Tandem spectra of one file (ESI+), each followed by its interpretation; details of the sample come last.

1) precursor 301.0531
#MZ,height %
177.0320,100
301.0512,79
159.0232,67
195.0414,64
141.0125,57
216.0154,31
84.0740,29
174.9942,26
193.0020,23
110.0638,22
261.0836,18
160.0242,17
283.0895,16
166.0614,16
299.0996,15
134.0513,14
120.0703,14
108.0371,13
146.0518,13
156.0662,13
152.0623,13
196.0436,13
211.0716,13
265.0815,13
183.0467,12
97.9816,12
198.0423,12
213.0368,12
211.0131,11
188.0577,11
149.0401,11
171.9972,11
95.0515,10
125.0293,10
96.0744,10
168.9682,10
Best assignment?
No confident formula. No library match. RT 157 s.

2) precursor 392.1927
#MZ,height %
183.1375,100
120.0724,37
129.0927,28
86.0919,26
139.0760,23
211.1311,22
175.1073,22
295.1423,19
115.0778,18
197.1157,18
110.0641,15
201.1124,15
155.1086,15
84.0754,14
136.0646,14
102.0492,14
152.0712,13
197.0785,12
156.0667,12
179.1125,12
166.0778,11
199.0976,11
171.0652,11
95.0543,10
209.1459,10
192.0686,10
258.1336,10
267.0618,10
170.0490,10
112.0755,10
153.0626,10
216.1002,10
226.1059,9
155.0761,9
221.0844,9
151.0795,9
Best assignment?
Low-mass fragments fit 152.0712 C8H10NO2+, 139.0760 C8H11O2+. No confident formula. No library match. RT 172 s.

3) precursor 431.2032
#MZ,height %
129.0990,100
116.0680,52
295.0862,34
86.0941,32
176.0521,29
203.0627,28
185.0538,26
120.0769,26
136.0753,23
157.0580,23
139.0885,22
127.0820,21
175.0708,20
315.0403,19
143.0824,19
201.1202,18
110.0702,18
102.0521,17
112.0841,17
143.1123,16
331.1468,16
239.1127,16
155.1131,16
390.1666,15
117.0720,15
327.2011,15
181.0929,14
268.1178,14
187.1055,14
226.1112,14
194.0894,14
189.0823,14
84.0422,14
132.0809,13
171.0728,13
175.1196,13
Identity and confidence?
Low-mass fragments fit 132.0809 C9H10N+. No confident formula. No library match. RT 148 s.

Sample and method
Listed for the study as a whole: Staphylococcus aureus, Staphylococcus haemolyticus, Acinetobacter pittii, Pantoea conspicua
Acquired on: maXis
Sample: method: C18 reversed phase, positive mode, maXis Impact; material: bacterial isolate extract; extract: 50% methanol
Project: Metabolome vs Metagenome Project
